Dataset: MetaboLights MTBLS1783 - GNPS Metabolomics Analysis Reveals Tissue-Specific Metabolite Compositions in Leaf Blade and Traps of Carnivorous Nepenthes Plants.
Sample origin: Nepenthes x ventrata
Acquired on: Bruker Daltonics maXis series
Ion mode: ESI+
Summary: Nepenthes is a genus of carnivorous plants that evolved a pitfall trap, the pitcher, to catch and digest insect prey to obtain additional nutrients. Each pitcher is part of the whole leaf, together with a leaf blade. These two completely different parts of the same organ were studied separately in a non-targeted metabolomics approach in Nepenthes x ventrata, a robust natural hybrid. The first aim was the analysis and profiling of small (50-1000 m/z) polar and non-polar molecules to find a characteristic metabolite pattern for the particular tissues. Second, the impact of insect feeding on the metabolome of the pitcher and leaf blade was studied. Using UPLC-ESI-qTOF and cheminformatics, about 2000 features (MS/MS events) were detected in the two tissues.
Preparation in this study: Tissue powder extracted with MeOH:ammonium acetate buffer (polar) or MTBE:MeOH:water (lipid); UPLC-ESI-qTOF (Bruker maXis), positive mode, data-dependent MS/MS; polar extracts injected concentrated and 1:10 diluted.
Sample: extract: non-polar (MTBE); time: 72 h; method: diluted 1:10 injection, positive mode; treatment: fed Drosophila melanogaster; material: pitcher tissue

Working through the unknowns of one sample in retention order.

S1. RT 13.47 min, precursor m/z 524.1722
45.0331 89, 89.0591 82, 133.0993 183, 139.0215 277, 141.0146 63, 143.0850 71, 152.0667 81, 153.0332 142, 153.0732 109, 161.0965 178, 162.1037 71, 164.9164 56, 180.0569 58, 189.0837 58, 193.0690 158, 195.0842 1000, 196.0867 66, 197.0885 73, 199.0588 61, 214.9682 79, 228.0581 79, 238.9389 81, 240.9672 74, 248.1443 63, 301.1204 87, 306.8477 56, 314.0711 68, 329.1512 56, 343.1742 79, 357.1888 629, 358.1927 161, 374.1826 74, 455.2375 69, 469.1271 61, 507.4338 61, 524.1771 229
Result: Small ions: 143.0850 C11H11+, 89.0591 C4H9O2+, 45.0331 C2H5O+. No confident formula. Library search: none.

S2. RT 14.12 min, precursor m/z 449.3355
59.0603 1000 <C2H7N2+>, 60.0810 101 <C3H10N+>, 64.9770 88, 80.9494 75, 83.9463 103, 86.0575 88, 111.0424 69, 123.0810 45 <C8H11O+>, 149.0234 58 <C8H5O3+>, 155.0608 86 <C10H7N2+>, 179.0880 88, 181.1106 52, 183.0091 101, 213.0816 97, 241.2186 43, 266.2468 56 <C17H32NO+ (C9H13NO3 lost)>, 281.1864 54 <C15H25N2O3+ (C11H20O lost)>, 281.2497 73, 300.1531 90, 371.2223 62, 381.3239 67, 383.2290 43, 383.9116 71
Result: Ion formula probably C26H45N2O4+.

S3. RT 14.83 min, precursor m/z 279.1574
50.0121 42, 55.0549 69 <C4H7+>, 57.0705 69 <C4H9+>, 72.0440 56, 91.0550 98 <C7H7+ (C9H16O4 lost)>, 95.0740 56, 101.0596 109 <C5H9O2+ (C11H14O2 lost)>, 116.0558 90, 117.0744 90, 120.0624 73, 121.0133 86, 123.0830 77, 129.0684 67, 147.0470 84, 149.0226 1000 <C8H5O3+ (C8H18O lost)>, 149.1488 63, 150.0321 86, 166.0892 63, 194.1265 71, 221.1526 86 <C14H21O2+ (C2H2O2 lost)>, 237.1762 50, 264.1105 106
Result: [M+H]+ of C16H22O4; a weak lead is Dibutyl phthalate, CCCCOC(=O)c1ccccc1C(=O)OCCCC or something close to it. Likely class: Benzene and substituted derivatives.
Chance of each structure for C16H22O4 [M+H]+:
Dibutyl phthalate, CCCCOC(=O)c1ccccc1C(=O)OCCCC: 23%
Octyl hydrogen phthalate, CCCCCCCCOC(=O)c1ccccc1C(=O)O: 4%
Diisobutyl phthalate, CC(C)COC(=O)c1ccccc1C(=O)OCC(C)C: 4%
Butyl isobutyl phthalate, CCCCOC(=O)c1ccccc1C(=O)OCC(C)C: 3%
not listed: 66%

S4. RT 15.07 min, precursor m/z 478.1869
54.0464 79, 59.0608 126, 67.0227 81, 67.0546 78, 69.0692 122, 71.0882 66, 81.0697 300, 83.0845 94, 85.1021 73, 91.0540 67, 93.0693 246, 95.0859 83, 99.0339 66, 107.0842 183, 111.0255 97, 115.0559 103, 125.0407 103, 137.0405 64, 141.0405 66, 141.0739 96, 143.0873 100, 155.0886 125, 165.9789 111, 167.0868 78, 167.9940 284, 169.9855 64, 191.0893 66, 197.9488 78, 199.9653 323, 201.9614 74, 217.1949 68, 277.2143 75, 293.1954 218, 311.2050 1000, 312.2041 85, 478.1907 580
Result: Small ions: 95.0859 C7H11+, 93.0693 C7H9+, 91.0540 C7H7+, 83.0845 C6H11+, 81.0697 C6H9+, 69.0692 C5H9+, 67.0546 C5H7+, 59.0608 C2H7N2+. No confident formula. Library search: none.

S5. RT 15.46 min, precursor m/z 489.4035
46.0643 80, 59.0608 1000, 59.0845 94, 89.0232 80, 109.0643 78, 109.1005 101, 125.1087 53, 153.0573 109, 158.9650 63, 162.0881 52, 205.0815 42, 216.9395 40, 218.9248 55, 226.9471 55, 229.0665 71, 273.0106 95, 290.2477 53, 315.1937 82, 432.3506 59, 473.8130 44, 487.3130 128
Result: Small ions: 109.1005 C8H13+, 89.0232 C3H5O3+, 59.0845 C4H11+, 59.0608 C2H7N2+, 46.0643 C2H8N+. Formula candidates: C30H53N2O3+ (score 0.37, explains 54%). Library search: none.

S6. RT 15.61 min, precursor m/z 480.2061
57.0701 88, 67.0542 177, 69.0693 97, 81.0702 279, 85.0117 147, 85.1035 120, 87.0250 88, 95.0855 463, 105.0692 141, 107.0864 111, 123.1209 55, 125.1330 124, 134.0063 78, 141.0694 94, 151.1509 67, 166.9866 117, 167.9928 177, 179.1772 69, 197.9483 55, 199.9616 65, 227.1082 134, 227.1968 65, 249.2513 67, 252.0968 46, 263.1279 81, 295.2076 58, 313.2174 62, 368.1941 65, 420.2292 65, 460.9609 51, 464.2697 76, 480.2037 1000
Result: Small ions: 141.0694 C11H9+, 105.0692 C8H9+, 95.0855 C7H11+, 81.0702 C6H9+, 69.0693 C5H9+, 67.0542 C5H7+, 57.0701 C4H9+. No confident formula. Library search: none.

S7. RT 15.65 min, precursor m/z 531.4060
45.0331 95 <C2H5O+>, 57.0696 229 <C4H9+>, 59.0611 65, 71.0870 100, 73.0293 140, 77.0043 117, 85.1007 307 <C6H13+>, 94.0604 137, 97.1008 90 <C7H13+>, 99.1200 140, 101.0419 115 <C5H9S+>, 101.0573 132, 104.9594 107, 105.0002 1000 <C3H5O2S+>, 106.0013 85, 114.1353 72, 123.0096 194, 125.0056 70 <C6H5OS+>, 147.0808 100 <C10H11O+>, 167.1779 105, 177.0202 70 <C6H9O4S+>, 195.0308 90 <C6H11O5S+>, 272.1318 82, 273.2226 87 <C16H33OS+>, 275.1915 72, 291.1956 80 <C18H27O3+>, 345.2063 187, 345.2682 100, 346.2032 75, 415.3384 85, 470.1835 102, 477.4043 57
Result: Likely CCCCCCCCCCCCOC(=O)CCSCCC(=O)OCCCCCCC(O)CCCCC or a close isomer (C30H58O5S, [M+H]+). Likely class: Carboxylic acids and derivatives.
Chance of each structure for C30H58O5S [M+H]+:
Didodecyl 3,3'-sulphinylbispropionate, CCCCCCCCCCCCOC(=O)CC[S+]([O-])CCC(=O)OCCCCCCCCCCCC: 30%
CCCCCCCCCCCCOC(=O)CCSCCC(=O)OCCCCCCC(O)CCCCC: 6%
CCCCCCCCCCCCOC(=O)CCSCC(O)C(=O)OCCCCCCCCCCCC: 5%
not listed: 59%

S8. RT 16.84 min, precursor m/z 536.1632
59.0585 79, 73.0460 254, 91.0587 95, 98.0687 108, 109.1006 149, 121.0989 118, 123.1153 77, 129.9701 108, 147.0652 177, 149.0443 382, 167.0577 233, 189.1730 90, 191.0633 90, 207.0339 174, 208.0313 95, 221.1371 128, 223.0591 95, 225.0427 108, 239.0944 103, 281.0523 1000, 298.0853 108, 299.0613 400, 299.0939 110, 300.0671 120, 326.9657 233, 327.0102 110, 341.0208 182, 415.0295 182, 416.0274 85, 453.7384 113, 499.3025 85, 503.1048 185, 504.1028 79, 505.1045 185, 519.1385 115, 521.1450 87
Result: Losses from the precursor: NH3 to 519.1385. Small ions: 109.1006 C8H13+. No confident formula. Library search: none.

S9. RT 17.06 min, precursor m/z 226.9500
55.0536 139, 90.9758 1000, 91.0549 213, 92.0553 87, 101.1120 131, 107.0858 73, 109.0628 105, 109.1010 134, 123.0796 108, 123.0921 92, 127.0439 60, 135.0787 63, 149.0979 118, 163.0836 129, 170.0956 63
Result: No confident formula. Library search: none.

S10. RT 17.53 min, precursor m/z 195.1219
45.0138 130, 45.0333 1000 <C2H5O+ (C6H14O4 lost)>, 71.0251 138, 90.0416 72, 91.0540 56 <C7H7+ (CH12O5 lost)>, 99.0831 70, 123.0807 89 <C8H11O+ (H8O4 lost)>, 129.0620 52, 133.0997 85, 136.1143 74, 137.0802 45 <C5H13O4+ (C3H6O lost)>, 139.0773 89, 145.0969 68, 150.1103 107
Result: Ion formula probably C8H19O5+.

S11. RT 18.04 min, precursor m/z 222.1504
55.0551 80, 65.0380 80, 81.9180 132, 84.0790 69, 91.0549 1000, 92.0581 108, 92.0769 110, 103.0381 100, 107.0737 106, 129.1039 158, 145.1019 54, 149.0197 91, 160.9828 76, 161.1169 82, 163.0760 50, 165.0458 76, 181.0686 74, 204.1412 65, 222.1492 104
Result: No confident formula. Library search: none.

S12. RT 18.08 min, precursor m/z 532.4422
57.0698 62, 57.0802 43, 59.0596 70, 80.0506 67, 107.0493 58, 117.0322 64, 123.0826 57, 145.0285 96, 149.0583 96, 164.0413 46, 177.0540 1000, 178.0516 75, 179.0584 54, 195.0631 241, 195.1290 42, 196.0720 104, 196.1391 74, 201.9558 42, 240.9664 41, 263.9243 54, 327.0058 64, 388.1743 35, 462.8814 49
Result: The ion is C34H59O4+. Likely class: Cinnamic acids and derivatives. The selected precursor is its M+1 isotope peak.

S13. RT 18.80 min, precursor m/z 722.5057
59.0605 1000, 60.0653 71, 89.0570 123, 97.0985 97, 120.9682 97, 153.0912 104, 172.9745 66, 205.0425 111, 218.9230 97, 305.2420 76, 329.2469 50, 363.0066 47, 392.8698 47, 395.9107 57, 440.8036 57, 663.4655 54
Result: Small ions: 153.0912 C9H13O2+, 59.0605 C2H7N2+. No confident formula. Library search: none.

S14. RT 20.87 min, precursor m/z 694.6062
59.0591 94, 79.0538 106 <C6H7+>, 86.1012 97, 93.0750 106, 95.0852 124 <C7H11+>, 109.1028 151, 121.1013 94 <C9H13+>, 123.1166 234 <C9H15+>, 135.1176 160, 137.1323 267 <C10H17+>, 138.1364 101, 149.1302 366, 151.0766 160, 153.0904 1000 <C9H13O2+>, 161.0967 106, 167.1056 166 <C10H15O2+>, 173.0987 97, 177.0934 139, 189.1273 94 <C13H17O+>, 191.1781 157 <C14H23+>, 203.1067 110 <C13H15O2+>, 205.1208 355 <C13H17O2+>, 226.9480 144, 247.2411 153 <C18H31+>, 257.2267 133 <C19H29+>, 259.1721 103, 265.2495 115, 270.9913 97, 313.2412 110, 417.3332 160 <C27H45O3+>, 457.3685 137 <C30H49O3+>, 459.3769 108, 463.3087 110, 485.3982 187 <C32H53O3+>, 486.3982 97, 694.6144 187 <C46H80NO3+ (precursor)>
Result: C46H80NO3+; most likely C46H76O3 as [M+NH4]+. No structure assigned. This scan alone may not settle the call.

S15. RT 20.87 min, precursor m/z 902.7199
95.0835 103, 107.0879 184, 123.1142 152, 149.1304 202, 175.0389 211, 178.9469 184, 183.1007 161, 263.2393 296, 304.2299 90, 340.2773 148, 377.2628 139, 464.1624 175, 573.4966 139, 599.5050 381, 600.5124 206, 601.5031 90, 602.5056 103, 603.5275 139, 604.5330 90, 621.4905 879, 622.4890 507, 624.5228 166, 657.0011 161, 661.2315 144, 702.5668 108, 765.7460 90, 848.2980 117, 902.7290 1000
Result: Ion formula probably C58H96NO6+.

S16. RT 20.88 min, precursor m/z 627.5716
83.0836 104, 90.9878 83, 95.0841 112, 111.1170 96 <C8H15+>, 112.0388 117, 128.9522 83, 139.0734 112, 140.0793 115, 151.0742 1000 <C9H11O2+>, 152.0771 317, 153.0895 117, 161.0190 91, 213.1311 88, 223.0925 85, 226.9563 72, 227.1249 83, 274.2618 99, 298.1765 80, 319.1588 139, 331.9640 67, 356.8810 67, 357.1611 117, 361.3008 93, 366.9145 83, 382.2148 176, 383.0363 69, 417.3706 637 <C28H49O2+>, 418.3811 440 <C28H50O2+•>, 422.9583 115
Result: C42H75O3+; most likely C42H74O3 as [M+H]+. No structure assigned. This scan alone may not settle the call.
Chance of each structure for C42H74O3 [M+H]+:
CCCCCCCCCCCCCC(=O)Oc1cc2c(c(C)c1C)OC(C)(CCCC(C)CCCC(C)CCCC(C)C)CC2 (in silico): 11%
not listed: 89%
